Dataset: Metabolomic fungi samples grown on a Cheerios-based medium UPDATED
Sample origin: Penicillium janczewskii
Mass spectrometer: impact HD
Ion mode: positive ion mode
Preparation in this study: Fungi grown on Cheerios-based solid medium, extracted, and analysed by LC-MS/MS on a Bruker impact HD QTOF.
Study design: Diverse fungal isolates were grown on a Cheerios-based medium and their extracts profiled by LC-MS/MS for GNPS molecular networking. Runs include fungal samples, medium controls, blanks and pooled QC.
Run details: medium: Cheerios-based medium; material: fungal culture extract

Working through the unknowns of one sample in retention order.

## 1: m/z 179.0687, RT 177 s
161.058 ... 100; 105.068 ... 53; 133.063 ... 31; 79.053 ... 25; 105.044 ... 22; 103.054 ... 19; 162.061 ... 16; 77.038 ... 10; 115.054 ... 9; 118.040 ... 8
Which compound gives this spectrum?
Tentative composition C10H11O3+. This scan alone may not settle the call.

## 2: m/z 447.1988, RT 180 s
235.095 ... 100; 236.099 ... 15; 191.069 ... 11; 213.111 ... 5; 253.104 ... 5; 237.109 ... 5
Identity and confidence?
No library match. No confident formula.

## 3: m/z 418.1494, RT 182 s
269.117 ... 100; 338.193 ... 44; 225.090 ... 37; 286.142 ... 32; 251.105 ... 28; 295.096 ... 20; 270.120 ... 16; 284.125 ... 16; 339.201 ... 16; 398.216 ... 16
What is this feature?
Tentative composition C21H24NO8+. Estimated probability 0.51.
Fragment ions: 225.090 = C15H13O2+ | 251.105 = C17H15O2+ | 269.117 = C17H17O3+ | 284.125 = C14H20O6+• | 286.142 = C17H20NO3+ | 295.096 = C18H15O4+

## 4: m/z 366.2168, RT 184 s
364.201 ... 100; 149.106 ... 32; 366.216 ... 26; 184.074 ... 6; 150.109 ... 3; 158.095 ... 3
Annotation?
Ion C22H28N3O2+, likely [M+H]+ of C22H27N3O2; structure open.

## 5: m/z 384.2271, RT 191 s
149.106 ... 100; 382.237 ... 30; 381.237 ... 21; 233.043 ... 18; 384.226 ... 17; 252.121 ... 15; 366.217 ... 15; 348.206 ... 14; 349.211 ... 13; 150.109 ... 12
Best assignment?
Tentative composition C22H30N3O3+. Another ion of the same compound would help confirm this. Estimated probability 0.72.
Fragment ions: 149.106 = C9H13N2+ | 348.206 = C22H26N3O+ (2 H2O lost) | 366.217 = C22H28N3O2+ (H2O lost) | 384.226 = precursor

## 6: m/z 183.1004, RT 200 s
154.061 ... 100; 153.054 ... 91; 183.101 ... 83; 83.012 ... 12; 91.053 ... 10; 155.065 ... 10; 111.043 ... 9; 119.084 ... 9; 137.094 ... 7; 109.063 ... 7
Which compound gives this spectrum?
Ion C10H15O3+, likely [M+H]+ of C10H14O3; structure open. Likely class: Pyrans. Estimated probability 0.96.
Structure candidates for C10H14O3 [M+H]+, most likely first: Germicidin C, CCC(C)c1cc(O)c(C)c(=O)o1: 0.30 | 4-hydroxy-3,6-dimethyl-5-propylpyran-2-one, CCCc1c(C)oc(=O)c(C)c1O: 0.10 | none of these: 0.60
Fragment ions: 83.012 = C4H3O2+ | 91.053 = C7H7+ (C3H8O3 lost) | 111.043 = C6H7O2+ (C4H8O lost) | 153.054 = C8H9O3+ (C2H6 lost) | 183.101 = precursor

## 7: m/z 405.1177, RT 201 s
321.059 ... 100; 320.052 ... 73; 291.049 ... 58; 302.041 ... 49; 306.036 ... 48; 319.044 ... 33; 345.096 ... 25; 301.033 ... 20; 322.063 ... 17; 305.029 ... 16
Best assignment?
Tentatively Sculezonone B, COc1c(O)c2c3c(c(O)c(O)c(C)c3c1O)C(=O)C(O)(C(C)(C)C(C)=O)C2=O or a related isomer (C20H20O9, [M+H]+). Estimated probability 0.50.
Structure candidates for C20H20O9 [M+H]+, most likely first: Sculezonone B, COc1c(O)c2c3c(c(O)c(O)c(C)c3c1O)C(=O)C(O)(C(C)(C)C(C)=O)C2=O: 0.32 | COc1c(O)c2c3c(c(C)c(O)c(O)c3c1O)C(=O)C(O)(C(C)(C)C(C)=O)C2=O (in silico): 0.03 | none of these: 0.65
Fragment ions: 291.049 = C14H11O7+ | 301.033 = C15H9O7+ | 302.041 = C15H10O7+• | 305.029 = C14H9O8+ | 306.036 = C14H10O8+• | 319.044 = C15H11O8+ (C5H10O lost) | 320.052 = C15H12O8+• | 321.059 = C15H13O8+ (C5H8O lost) | 345.096 = C18H17O7+ (C2H4O2 lost)

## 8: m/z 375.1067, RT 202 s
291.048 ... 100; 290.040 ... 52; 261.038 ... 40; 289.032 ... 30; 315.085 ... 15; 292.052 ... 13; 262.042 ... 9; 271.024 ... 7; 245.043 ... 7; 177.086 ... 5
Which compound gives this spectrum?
Tentative composition C19H19O8+. Estimated probability 0.59.
Fragment ions: 245.043 = C13H9O5+ | 261.038 = C13H9O6+ | 289.032 = C14H9O7+ (C5H10O lost) | 290.040 = C14H10O7+• | 291.048 = C14H11O7+ (C5H8O lost) | 315.085 = C17H15O6+ (C2H4O2 lost)

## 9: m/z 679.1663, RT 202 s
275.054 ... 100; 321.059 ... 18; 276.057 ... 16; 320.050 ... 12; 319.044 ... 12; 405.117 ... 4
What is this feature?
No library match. Ranked ion formulas (unconfirmed): C34H31O15+ (score 0.39, explains 100%).

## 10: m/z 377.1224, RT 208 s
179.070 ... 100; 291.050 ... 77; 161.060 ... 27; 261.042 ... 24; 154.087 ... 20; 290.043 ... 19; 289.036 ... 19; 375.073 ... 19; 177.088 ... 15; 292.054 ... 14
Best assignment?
Tentative composition C19H21O8+. Estimated probability 0.59.
Fragment ions: 161.060 = C10H9O2+ | 179.070 = C10H11O3+ | 290.043 = C14H10O7+• | 291.050 = C14H11O7+ (C5H10O lost)

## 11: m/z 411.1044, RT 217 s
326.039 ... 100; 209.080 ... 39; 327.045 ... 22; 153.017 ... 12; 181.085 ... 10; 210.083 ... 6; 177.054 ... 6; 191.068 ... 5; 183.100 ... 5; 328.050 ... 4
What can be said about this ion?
Tentative composition C20H20NaO8+. Estimated probability 0.57.
Fragment ions: 153.017 = C7H5O4+ | 177.054 = C10H9O3+ | 181.085 = C10H13O3+ | 183.100 = C10H15O3+ | 191.068 = C9H12NaO3+

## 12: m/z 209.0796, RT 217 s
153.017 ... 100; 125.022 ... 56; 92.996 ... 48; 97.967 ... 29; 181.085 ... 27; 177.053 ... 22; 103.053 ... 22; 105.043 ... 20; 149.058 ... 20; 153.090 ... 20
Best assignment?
Tentative composition C11H13O4+. Estimated probability 0.57.
Fragment ions: 103.053 = C8H7+ | 125.022 = C6H5O3+ (C5H8O lost) | 153.090 = C9H13O2+ (C2O2 lost) | 181.085 = C10H13O3+ (CO lost)

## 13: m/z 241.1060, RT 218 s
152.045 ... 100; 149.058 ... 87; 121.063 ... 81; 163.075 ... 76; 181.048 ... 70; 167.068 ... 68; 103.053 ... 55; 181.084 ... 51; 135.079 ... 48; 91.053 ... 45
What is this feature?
Tentative composition C12H17O5+. Estimated probability 0.61.
Structure candidates for C12H16O5 [M+H]+, most likely first: COC(=O)C1=COC(OC)C2C(CO)=CCC12: 0.31 | none of these: 0.69
Fragment ions: 91.053 = C7H7+ | 103.053 = C8H7+ | 135.079 = C9H11O+ | 163.075 = C10H11O2+ (C2H6O3 lost) | 181.048 = C9H9O4+ (C3H8O lost) | 181.084 = C10H13O3+ (C2H4O2 lost)

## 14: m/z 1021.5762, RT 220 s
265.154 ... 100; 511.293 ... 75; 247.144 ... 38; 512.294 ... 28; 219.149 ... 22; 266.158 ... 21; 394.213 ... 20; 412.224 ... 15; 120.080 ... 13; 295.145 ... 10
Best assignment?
Tentative composition C56H77N8O10+. Another ion of the same compound would help confirm this. Estimated probability 0.69.
Fragment ions: 120.080 = C8H10N+ | 219.149 = C13H19N2O+ | 247.144 = C14H19N2O2+ | 265.154 = C14H21N2O3+

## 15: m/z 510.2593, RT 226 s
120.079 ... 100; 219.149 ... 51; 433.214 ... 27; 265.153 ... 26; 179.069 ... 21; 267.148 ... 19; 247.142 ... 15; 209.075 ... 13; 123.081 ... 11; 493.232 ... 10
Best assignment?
Tentative composition C28H36N3O6+. Estimated probability 0.59.
Fragment ions: 123.081 = C8H11O+ | 179.069 = C10H11O3+ | 209.075 = C6H13N2O6+ | 219.149 = C13H19N2O+ | 247.142 = C14H19N2O2+ | 265.153 = C14H21N2O3+ | 267.148 = C17H19N2O+ | 433.214 = C26H29N2O4+ (C2H7NO2 lost) | 493.232 = C28H33N2O6+ (NH3 lost)

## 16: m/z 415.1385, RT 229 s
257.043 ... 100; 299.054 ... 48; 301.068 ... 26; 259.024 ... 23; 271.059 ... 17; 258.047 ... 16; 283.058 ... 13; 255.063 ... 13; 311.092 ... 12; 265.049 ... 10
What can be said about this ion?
Ion C22H23O8+, likely [M+H]+ of C22H22O8; structure open. Estimated probability 0.85.
Structure candidates for C22H22O8 [M+H]+, most likely first: Oxopropylisoherqueinone A, CC(=O)CC1(O)C(=O)C2=c3c(c(O)cc(C)c3=C3OC(C)C(C)(C)C3(O)C2=O)C1=O: 0.13 | CC(=O)CC1(O)C(=O)C2=C3OC(C)C(C)(C)C3(O)C(=O)c3c(C)cc(O)c(c32)C1=O: 0.06 | none of these: 0.81
Fragment ions: 255.063 = C15H11O4+ | 257.043 = C14H9O5+ | 259.024 = C13H7O6+ | 265.049 = C16H9O4+ | 271.059 = C15H11O5+ | 283.058 = C16H11O5+ | 299.054 = C16H11O6+ | 301.068 = C16H13O6+ | 311.092 = C18H15O5+

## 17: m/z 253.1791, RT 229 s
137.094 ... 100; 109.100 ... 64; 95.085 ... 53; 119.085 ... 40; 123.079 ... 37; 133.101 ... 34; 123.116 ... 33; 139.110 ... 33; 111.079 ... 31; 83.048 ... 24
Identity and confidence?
Ion C15H25O3+, likely [M+H]+ of C15H24O3; structure open. Estimated probability 0.85.
Fragment ions: 95.085 = C7H11+ | 109.100 = C8H13+ | 111.079 = C7H11O+ | 119.085 = C9H11+ | 123.116 = C9H15+ | 133.101 = C10H13+ | 139.110 = C9H15O+

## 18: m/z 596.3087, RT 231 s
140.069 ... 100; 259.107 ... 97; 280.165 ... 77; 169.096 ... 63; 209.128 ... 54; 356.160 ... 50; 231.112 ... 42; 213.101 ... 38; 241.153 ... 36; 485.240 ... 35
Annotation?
Tentatively CC1NC(=O)C(NC(=O)c2ccccc2)C(C)OC(=O)C2CCCCN2C(=O)C2CCCCN2C(=O)C2CCCN2C1=O or a related isomer (C31H41N5O7, [M+H]+). Another ion of the same compound would help confirm this. Estimated probability 0.50.
Fragment ions: 169.096 = C8H13N2O2+ | 209.128 = C11H17N2O2+ | 213.101 = C13H13N2O+ | 231.112 = C13H15N2O2+ | 241.153 = C12H21N2O3+ | 259.107 = C14H15N2O3+ | 280.165 = C14H22N3O3+ | 356.160 = C19H22N3O4+

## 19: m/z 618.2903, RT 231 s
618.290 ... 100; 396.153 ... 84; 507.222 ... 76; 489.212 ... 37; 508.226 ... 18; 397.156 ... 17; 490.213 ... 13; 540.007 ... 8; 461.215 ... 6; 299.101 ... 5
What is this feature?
Ion C31H41N5NaO7+, likely [M+Na]+ of C31H41N5O7; structure open. Estimated probability 0.78.
Structure candidates for C31H41N5O7 [M+Na]+, most likely first: CC1NC(=O)C(NC(=O)c2ccccc2)C(C)OC(=O)C2CCCCN2C(=O)C2CCCCN2C(=O)C2CCCN2C1=O: 0.44 | Brevigellin, CC1CC(=O)OC(C)C(NC(=O)c2ccccc2)C(=O)NC(C)C(=O)N2CCCC2C(=O)N2C=C(CCCC(=O)N1)CC2: 0.10 | none of these: 0.46

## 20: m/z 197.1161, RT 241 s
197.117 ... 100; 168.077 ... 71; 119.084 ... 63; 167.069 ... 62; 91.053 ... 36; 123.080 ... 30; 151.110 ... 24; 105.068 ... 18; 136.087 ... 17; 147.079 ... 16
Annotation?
Ion C11H17O3+, likely [M+H]+ of C11H16O3; structure open. Estimated probability 0.80.
Fragment ions: 91.053 = C7H7+ | 119.084 = C9H11+ (C2H6O3 lost) | 123.080 = C8H11O+ (C3H6O2 lost) | 136.087 = C9H12O+• | 147.079 = C10H11O+ (CH6O2 lost) | 167.069 = C9H11O3+ (C2H6 lost) | 168.077 = C9H12O3+• | 197.117 = precursor

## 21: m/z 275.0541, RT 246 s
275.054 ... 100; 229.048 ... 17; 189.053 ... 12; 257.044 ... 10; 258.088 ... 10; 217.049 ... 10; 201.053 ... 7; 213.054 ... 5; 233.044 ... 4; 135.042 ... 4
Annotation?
Ion C14H11O6+, likely [M+H]+ of C14H10O6; structure open. Estimated probability 0.88.
Fragment ions: 189.053 = C11H9O3+ (C3H2O3 lost) | 201.053 = C12H9O3+ (C2H2O3 lost) | 213.054 = C13H9O3+ (CH2O3 lost) | 217.049 = C12H9O4+ (C2H2O2 lost) | 229.048 = C13H9O4+ (CH2O2 lost) | 233.044 = C12H9O5+ (C2H2O lost) | 257.044 = C14H9O5+ (H2O lost) | 275.054 = precursor

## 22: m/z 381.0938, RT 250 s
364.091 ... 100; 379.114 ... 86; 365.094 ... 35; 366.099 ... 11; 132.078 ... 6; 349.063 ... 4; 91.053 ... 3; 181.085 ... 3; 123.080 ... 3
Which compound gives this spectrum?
The ion is C19H18NaO7+. Another ion of the same compound would help confirm this. Some main peaks are unassigned, so the spectrum may be mixed.

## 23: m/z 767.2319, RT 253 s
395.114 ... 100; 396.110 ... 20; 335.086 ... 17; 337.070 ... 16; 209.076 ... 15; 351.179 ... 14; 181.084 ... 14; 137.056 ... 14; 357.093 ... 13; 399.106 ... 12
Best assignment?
Tentative composition C40H40NaO14+. Another ion of the same compound would help confirm this. Estimated probability 0.70.
Fragment ions: 137.056 = C6H10NaO2+ | 181.084 = C8H14NaO3+ | 337.070 = C19H13O6+ | 357.093 = C17H18NaO7+ | 396.110 = C27H17NaO2+•

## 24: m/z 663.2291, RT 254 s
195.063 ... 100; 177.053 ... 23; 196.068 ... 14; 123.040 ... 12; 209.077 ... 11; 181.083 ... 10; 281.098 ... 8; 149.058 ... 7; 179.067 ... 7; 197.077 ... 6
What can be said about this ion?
Tentative composition C32H39O15+. Estimated probability 0.65.
Structure candidates for C32H38O15 [M+H]+, most likely first: CC1Cc2cc(O)cc(O)c2C(=O)OC(C)CC(=O)OCC(O)CC(=O)OC(C)Cc2cc(O)cc(O)c2C(=O)OC(C)CC(=O)O1: 0.19 | CC1Cc2cc(O)cc(O)c2C(=O)OC(C)CC(=O)OC(C)Cc2cc(O)cc(O)c2C(=O)OC(C)CC(=O)OC(CO)CC(=O)O1: 0.13 | none of these: 0.68
Fragment ions: 195.063 = C10H11O4+

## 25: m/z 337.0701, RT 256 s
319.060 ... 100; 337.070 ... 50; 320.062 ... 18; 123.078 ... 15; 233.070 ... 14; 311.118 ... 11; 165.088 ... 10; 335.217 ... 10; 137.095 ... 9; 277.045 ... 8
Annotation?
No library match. No confident formula. Losses from the precursor: H2O to 319.060.

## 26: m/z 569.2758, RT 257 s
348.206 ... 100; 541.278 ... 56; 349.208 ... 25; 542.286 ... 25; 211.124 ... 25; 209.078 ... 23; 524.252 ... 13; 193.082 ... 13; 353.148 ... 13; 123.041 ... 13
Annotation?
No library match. No confident formula. Losses from the precursor: CO to 541.278, CH3NO to 524.252.

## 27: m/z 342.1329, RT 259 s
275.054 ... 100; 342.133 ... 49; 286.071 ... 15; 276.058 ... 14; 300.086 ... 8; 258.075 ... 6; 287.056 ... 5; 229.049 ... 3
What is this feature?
Reads as metal adduct ion. Estimated probability 0.51.

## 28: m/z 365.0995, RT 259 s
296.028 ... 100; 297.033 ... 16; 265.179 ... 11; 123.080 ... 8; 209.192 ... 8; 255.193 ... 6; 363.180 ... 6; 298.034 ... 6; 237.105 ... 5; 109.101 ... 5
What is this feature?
Ion C19H18NaO6+, likely [M+Na]+ of C19H18O6; structure open. Estimated probability 0.70.
Fragment ions: 109.101 = C8H13+ | 123.080 = C8H11O+ | 296.028 = C14H9NaO6+•

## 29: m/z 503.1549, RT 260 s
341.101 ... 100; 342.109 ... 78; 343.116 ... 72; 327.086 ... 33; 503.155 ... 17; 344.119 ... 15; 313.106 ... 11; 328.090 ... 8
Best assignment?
Tentative composition C25H27O11+. Estimated probability 0.81.
Fragment ions: 313.106 = C18H17O5+ | 327.086 = C18H15O6+ | 341.101 = C19H17O6+ | 342.109 = C19H18O6+• | 343.116 = C19H19O6+ | 503.155 = precursor

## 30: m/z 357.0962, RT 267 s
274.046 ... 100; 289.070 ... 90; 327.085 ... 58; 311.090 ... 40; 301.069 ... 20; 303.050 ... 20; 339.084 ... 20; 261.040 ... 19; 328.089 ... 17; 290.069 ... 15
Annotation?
Ion C19H17O7+, likely [M+H]+ of C19H16O7; structure open. Estimated probability 0.82.
Fragment ions: 261.040 = C13H9O6+ (C6H8O lost) | 274.046 = C14H10O6+• | 289.070 = C15H13O6+ (C4H4O lost) | 301.069 = C16H13O6+ (C3H4O lost) | 303.050 = C15H11O7+ (C4H6 lost) | 311.090 = C18H15O5+ (CH2O2 lost) | 327.085 = C18H15O6+ (CH2O lost) | 339.084 = C19H15O6+ (H2O lost)
